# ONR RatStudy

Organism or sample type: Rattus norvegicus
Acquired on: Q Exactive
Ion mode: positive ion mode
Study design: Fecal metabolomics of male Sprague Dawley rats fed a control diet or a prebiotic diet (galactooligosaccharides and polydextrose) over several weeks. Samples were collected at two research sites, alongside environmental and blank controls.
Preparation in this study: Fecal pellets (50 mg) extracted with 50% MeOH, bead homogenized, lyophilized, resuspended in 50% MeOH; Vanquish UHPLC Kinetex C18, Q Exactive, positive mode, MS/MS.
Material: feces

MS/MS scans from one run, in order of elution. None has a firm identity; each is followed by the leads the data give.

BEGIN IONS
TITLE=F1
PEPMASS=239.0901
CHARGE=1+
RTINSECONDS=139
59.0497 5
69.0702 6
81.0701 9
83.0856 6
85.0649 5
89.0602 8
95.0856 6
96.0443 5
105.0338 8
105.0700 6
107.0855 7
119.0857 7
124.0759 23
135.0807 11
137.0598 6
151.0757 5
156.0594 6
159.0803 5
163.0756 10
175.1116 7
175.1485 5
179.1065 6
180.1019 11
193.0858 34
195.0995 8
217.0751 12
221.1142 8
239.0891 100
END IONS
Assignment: Precursor loses CO2 to 195.0995, CH2O2 to 193.0858. Fragments with one fitting formula: 119.0857 C9H11+, 107.0855 C8H11+, 105.0700 C8H9+, 95.0856 C7H11+, 89.0602 C4H9O2+, 83.0856 C6H11+, 81.0701 C6H9+, 69.0702 C5H9+, 59.0497 C3H7O+.

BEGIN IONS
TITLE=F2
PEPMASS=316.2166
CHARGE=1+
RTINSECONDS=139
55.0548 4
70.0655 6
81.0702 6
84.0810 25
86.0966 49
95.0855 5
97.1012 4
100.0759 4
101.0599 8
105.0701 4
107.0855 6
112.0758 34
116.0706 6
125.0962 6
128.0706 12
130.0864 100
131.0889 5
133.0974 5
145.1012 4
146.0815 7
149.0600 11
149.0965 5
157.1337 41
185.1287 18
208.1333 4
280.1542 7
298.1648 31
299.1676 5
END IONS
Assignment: Fragments with one fitting formula: 116.0706 C5H10NO2+, 107.0855 C8H11+, 86.0966 C5H12N+, 84.0810 C5H10N+, 81.0702 C6H9+, 70.0655 C4H8N+.

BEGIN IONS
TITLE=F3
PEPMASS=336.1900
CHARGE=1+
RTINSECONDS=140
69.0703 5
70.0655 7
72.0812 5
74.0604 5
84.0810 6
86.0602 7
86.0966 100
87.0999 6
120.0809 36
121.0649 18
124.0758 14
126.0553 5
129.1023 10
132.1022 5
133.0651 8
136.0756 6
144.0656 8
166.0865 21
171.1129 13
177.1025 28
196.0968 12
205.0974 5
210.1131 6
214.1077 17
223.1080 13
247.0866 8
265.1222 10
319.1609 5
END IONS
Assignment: [M+H]+ of C17H25N3O4; a weak lead is Leu-Gly-Phe, CC(C)CC(N)C(=O)NCC(=O)NC(Cc1ccccc1)C(=O)O or something close to it. Estimated probability 0.51.
Possible structures for C17H25N3O4 [M+H]+ (probability): Leu-Gly-Phe, CC(C)CC(N)C(=O)NCC(=O)NC(Cc1ccccc1)C(=O)O 0.14 | Ile-Gly-Phe, CCC(C)C(N)C(=O)NCC(=O)NC(Cc1ccccc1)C(=O)O 0.06 | Gly-Leu-Phe, CC(C)CC(NC(=O)CN)C(=O)NC(Cc1ccccc1)C(=O)O 0.05 | something else 0.75
Peak formulas, by exact mass: 69.0703 C5H9+ | 70.0655 C4H8N+ | 72.0812 C4H10N+ | 74.0604 C3H8NO+ | 84.0810 C5H10N+ | 86.0602 C4H8NO+ | 86.0966 C5H12N+ | 120.0809 C8H10N+ | 121.0649 C8H9O+ | 124.0758 C7H10NO+ | 126.0553 C6H8NO2+ | 129.1023 C6H13N2O+ | 132.1022 C6H14NO2+ | 133.0651 C9H9O+ | 136.0756 C8H10NO+ | 144.0656 C6H10NO3+ | 166.0865 C9H12NO2+ | 171.1129 C8H15N2O2+ | 177.1025 C10H13N2O+ | 196.0968 C10H14NO3+ | 205.0974 C11H13N2O2+ | 210.1131 C11H16NO3+ | 214.1077 C10H16NO4+ | 223.1080 C11H15N2O3+

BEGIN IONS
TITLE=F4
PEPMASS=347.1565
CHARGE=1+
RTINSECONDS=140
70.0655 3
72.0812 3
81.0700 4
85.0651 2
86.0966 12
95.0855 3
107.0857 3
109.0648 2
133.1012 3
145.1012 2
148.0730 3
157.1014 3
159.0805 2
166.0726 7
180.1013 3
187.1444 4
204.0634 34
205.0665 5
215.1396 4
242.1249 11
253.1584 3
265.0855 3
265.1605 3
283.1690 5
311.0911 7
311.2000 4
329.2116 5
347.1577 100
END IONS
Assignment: Fragments with one fitting formula: 157.1014 C12H13+, 145.1012 C11H13+, 133.1012 C10H13+, 107.0857 C8H11+, 95.0855 C7H11+, 86.0966 C5H12N+, 81.0700 C6H9+, 72.0812 C4H10N+, 70.0655 C4H8N+.

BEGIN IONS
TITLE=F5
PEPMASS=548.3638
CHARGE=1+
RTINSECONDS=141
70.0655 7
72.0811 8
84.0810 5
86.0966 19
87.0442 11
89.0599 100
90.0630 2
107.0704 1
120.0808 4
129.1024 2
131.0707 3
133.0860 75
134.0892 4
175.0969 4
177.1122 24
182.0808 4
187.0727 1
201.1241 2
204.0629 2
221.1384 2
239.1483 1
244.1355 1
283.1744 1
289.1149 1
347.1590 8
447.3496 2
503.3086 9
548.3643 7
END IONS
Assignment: Ion formula probably C24H54NO12+. Estimated probability 0.66.
Peak formulas, by exact mass: 70.0655 C4H8N+ | 72.0811 C4H10N+ | 84.0810 C5H10N+ | 86.0966 C5H12N+ | 87.0442 C4H7O2+ | 89.0599 C4H9O2+ | 133.0860 C6H13O3+ | 177.1122 C8H17O4+ | 503.3086 C22H47O12+ loss of C2H7N | 548.3643 precursor

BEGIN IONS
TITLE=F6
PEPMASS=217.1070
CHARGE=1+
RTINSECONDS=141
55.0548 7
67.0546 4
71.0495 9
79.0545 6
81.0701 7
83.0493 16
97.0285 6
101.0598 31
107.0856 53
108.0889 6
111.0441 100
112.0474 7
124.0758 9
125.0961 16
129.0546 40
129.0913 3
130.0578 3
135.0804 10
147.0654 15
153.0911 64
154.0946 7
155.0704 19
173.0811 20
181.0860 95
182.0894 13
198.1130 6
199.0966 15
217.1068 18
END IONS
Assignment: C10H17O5+; most likely C10H16O5 as [M+H]+. No structure assigned. Estimated probability 0.73.
Peak formulas, by exact mass: 55.0548 C4H7+ | 71.0495 C4H7O+ | 79.0545 C6H7+ | 81.0701 C6H9+ | 83.0493 C5H7O+ | 97.0285 C5H5O2+ | 101.0598 C5H9O2+ | 107.0856 C8H11+ | 111.0441 C6H7O2+ | 125.0961 C8H13O+ loss of C2H4O4 | 129.0546 C6H9O3+ loss of C4H8O2 | 135.0804 C9H11O+ loss of CH6O4 | 147.0654 C6H11O4+ loss of C4H6O | 153.0911 C9H13O2+ loss of CH2O2 + H2O | 155.0704 C8H11O3+ loss of C2H6O2 | 173.0811 C8H13O4+ loss of C2H4O | 181.0860 C10H13O3+ loss of 2 H2O | 199.0966 C10H15O4+ loss of H2O | 217.1068 precursor

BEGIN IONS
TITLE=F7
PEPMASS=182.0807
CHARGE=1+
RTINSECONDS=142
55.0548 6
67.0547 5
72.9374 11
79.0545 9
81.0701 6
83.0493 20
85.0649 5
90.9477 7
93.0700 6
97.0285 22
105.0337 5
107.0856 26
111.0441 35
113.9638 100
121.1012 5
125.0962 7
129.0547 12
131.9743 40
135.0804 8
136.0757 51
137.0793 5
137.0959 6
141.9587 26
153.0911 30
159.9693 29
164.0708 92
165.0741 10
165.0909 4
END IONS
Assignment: C9H12NO3+; most likely C9H11NO3 as [M+H]+. No structure assigned. Estimated probability 0.84.
Peak formulas, by exact mass: 55.0548 C4H7+ | 67.0547 C5H7+ | 79.0545 C6H7+ | 81.0701 C6H9+ | 83.0493 C5H7O+ loss of C4H5NO2 | 85.0649 C5H9O+ loss of C4H3NO2 | 93.0700 C7H9+ loss of C2H3NO3 | 97.0285 C5H5O2+ loss of C4H7NO | 105.0337 C7H5O+ loss of C2H7NO2 | 107.0856 C8H11+ loss of CHNO3 | 111.0441 C6H7O2+ loss of C3H5NO | 129.0547 C6H9O3+ loss of C3H3N | 136.0757 C8H10NO+ loss of CH2O2 | 164.0708 C9H10NO2+ loss of H2O

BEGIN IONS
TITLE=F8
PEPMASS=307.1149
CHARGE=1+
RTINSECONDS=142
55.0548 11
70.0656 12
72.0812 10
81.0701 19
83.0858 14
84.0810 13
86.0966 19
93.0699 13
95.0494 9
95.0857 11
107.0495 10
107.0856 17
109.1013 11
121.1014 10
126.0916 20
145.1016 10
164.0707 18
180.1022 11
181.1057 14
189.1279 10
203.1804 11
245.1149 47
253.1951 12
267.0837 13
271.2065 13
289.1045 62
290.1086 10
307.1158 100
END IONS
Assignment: Precursor loses H2O to 289.1045. Fragments with one fitting formula: 145.1016 C11H13+, 109.1013 C8H13+, 107.0856 C8H11+, 95.0857 C7H11+, 93.0699 C7H9+, 86.0966 C5H12N+, 84.0810 C5H10N+, 83.0858 C6H11+, 81.0701 C6H9+, 72.0812 C4H10N+, 70.0656 C4H8N+, 55.0548 C4H7+.

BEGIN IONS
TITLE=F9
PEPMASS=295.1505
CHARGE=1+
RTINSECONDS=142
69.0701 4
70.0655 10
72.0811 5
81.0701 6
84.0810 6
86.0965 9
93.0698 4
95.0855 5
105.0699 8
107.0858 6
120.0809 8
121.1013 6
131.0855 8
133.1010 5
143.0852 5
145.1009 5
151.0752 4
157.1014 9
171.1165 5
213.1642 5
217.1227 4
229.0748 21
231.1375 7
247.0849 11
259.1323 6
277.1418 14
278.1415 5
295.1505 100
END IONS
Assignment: Ion formula probably C11H23N2O7+. The call may need more than this one scan. Estimated probability 0.54.
Peak formulas, by exact mass: 69.0701 C5H9+ | 70.0655 C4H8N+ | 72.0811 C4H10N+ | 81.0701 C6H9+ | 84.0810 C5H10N+ | 86.0965 C5H12N+ | 93.0698 C7H9+ | 95.0855 C7H11+ | 105.0699 C8H9+ | 107.0858 C8H11+ | 120.0809 C8H10N+ | 131.0855 C10H11+ | 133.1010 C10H13+ | 151.0752 C9H11O2+ | 295.1505 precursor

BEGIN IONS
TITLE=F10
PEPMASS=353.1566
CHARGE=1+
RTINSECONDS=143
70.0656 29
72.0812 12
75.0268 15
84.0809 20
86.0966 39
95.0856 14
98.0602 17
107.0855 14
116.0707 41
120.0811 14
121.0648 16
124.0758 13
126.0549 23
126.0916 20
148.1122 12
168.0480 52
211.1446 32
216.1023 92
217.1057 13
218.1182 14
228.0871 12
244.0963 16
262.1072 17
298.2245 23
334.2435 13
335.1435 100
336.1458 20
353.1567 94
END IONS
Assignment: Fragments with one fitting formula: 148.1122 C10H14N+, 120.0811 C8H10N+, 116.0707 C5H10NO2+, 107.0855 C8H11+, 95.0856 C7H11+, 86.0966 C5H12N+, 84.0809 C5H10N+, 72.0812 C4H10N+, 70.0656 C4H8N+.

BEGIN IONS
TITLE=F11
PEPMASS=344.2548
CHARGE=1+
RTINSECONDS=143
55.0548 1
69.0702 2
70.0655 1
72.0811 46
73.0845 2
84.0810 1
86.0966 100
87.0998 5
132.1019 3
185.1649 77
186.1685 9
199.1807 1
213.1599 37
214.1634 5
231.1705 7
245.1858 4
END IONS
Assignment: [M+H]+ of C17H33N3O4; a weak lead is Val-Leu-Ile, CCC(C)C(NC(=O)C(CC(C)C)NC(=O)C(N)C(C)C)C(=O)O or something close to it. Class: Polypeptides. Estimated probability 0.52.
Possible structures for C17H33N3O4 [M+H]+ (probability): Val-Ile-Ile, CCC(C)C(NC(=O)C(NC(=O)C(N)C(C)C)C(C)CC)C(=O)O 0.06 | Val-Ile-Leu, CCC(C)C(NC(=O)C(N)C(C)C)C(=O)NC(CC(C)C)C(=O)O 0.04 | Val-Leu-Ile, CCC(C)C(NC(=O)C(CC(C)C)NC(=O)C(N)C(C)C)C(=O)O 0.03 | something else 0.87
Peak formulas, by exact mass: 72.0811 C4H10N+ | 86.0966 C5H12N+ | 185.1649 C10H21N2O+ | 213.1599 C11H21N2O2+ | 231.1705 C11H23N2O3+

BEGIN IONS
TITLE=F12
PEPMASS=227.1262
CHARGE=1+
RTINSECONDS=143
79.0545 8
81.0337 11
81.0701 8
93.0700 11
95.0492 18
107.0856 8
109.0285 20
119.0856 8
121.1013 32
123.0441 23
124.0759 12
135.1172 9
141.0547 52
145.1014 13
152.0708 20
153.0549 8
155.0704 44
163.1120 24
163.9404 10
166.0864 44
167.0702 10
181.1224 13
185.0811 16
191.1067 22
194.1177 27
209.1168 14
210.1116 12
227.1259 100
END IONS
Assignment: Precursor loses H2O to 209.1168. Fragments with one fitting formula: 135.1172 C10H15+, 119.0856 C9H11+, 107.0856 C8H11+, 93.0700 C7H9+, 81.0701 C6H9+, 79.0545 C6H7+.

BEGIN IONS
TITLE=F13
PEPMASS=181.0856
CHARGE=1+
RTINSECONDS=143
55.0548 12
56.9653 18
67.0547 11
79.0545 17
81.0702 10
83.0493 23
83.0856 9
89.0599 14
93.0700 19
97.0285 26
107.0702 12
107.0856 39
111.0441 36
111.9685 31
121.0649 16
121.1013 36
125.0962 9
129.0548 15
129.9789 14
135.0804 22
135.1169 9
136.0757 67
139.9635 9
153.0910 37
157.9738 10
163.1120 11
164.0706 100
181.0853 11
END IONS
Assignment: Ion formula probably C10H13O3+. Estimated probability 0.73.
Peak formulas, by exact mass: 55.0548 C4H7+ | 67.0547 C5H7+ | 79.0545 C6H7+ | 81.0702 C6H9+ | 83.0493 C5H7O+ loss of C5H6O2 | 83.0856 C6H11+ loss of C4H2O3 | 89.0599 C4H9O2+ loss of C6H4O | 93.0700 C7H9+ loss of C3H4O3 | 97.0285 C5H5O2+ loss of C5H8O | 107.0856 C8H11+ loss of C2H2O3 | 111.0441 C6H7O2+ loss of C4H6O | 121.0649 C8H9O+ loss of C2H4O2 | 125.0962 C8H13O+ loss of C2O2 | 129.0548 C6H9O3+ loss of C4H4 | 135.0804 C9H11O+ loss of CH2O2 | 153.0910 C9H13O2+ loss of CO | 181.0853 precursor

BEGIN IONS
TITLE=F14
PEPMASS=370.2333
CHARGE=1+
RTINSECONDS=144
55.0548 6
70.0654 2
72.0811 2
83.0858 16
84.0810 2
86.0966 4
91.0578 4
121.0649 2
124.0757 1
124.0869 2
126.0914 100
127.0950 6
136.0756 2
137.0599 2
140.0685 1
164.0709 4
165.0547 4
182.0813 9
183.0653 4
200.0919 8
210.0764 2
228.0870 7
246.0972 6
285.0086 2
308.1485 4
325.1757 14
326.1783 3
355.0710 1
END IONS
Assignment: Candidate ion formulas, none certain: C18H32N3O5+ (78% of fragment height). Precursor loses C2H7N to 325.1757. Fragments with one fitting formula: 83.0858 C6H11+, 55.0548 C4H7+.

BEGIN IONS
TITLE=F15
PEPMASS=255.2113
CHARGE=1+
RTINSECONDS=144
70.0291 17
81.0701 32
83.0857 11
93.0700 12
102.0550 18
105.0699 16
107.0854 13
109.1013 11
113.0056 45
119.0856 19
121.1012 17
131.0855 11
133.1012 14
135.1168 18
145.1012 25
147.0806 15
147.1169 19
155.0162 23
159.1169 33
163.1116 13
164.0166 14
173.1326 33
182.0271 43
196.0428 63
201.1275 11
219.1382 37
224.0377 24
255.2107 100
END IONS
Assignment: The ion is C19H27+. A better scan would help confirm this.

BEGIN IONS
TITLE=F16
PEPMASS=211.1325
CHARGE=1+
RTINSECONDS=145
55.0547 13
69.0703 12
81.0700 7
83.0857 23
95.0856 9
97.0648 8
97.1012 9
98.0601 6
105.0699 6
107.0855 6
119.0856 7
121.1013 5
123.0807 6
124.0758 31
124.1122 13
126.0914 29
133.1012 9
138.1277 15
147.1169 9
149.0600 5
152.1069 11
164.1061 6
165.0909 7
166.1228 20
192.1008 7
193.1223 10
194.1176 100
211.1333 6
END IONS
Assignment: C12H19O3+; most likely C12H18O3 as [M+H]+. No structure assigned. Much of the strong signal is not assigned to this ion.

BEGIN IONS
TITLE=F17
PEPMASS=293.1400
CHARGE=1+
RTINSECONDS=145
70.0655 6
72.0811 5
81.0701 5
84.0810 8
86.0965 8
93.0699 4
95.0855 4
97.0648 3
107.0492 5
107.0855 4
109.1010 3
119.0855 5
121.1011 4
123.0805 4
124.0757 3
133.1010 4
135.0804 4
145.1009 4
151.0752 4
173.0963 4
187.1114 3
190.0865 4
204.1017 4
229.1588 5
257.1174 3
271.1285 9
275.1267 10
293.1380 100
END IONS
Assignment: Fragments with one fitting formula: 145.1009 C11H13+, 133.1010 C10H13+, 119.0855 C9H11+, 109.1010 C8H13+, 107.0855 C8H11+, 95.0855 C7H11+, 93.0699 C7H9+, 86.0965 C5H12N+, 84.0810 C5H10N+, 81.0701 C6H9+, 72.0811 C4H10N+, 70.0655 C4H8N+.

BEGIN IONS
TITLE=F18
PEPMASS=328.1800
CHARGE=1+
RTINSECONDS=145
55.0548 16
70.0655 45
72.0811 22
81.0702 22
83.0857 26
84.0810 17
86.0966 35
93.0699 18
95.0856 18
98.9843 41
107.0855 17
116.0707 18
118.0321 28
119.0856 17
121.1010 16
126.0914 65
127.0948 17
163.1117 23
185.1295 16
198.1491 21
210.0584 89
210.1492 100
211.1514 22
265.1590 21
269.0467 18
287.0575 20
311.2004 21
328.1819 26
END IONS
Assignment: Fragments with one fitting formula: 119.0856 C9H11+, 116.0707 C5H10NO2+, 107.0855 C8H11+, 95.0856 C7H11+, 93.0699 C7H9+, 86.0966 C5H12N+, 84.0810 C5H10N+, 83.0857 C6H11+, 81.0702 C6H9+, 72.0811 C4H10N+, 70.0655 C4H8N+, 55.0548 C4H7+.

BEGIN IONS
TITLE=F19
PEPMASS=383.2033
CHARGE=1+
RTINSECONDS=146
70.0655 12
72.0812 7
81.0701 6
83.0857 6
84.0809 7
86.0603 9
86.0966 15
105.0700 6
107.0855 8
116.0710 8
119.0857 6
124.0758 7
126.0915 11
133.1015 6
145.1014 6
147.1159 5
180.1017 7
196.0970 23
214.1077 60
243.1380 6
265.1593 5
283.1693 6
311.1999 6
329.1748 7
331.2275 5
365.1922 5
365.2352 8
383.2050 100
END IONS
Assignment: Fragments with one fitting formula: 145.1014 C11H13+, 133.1015 C10H13+, 119.0857 C9H11+, 116.0710 C5H10NO2+, 107.0855 C8H11+, 105.0700 C8H9+, 86.0966 C5H12N+, 86.0603 C4H8NO+, 84.0809 C5H10N+, 83.0857 C6H11+, 81.0701 C6H9+, 72.0812 C4H10N+, 70.0655 C4H8N+.
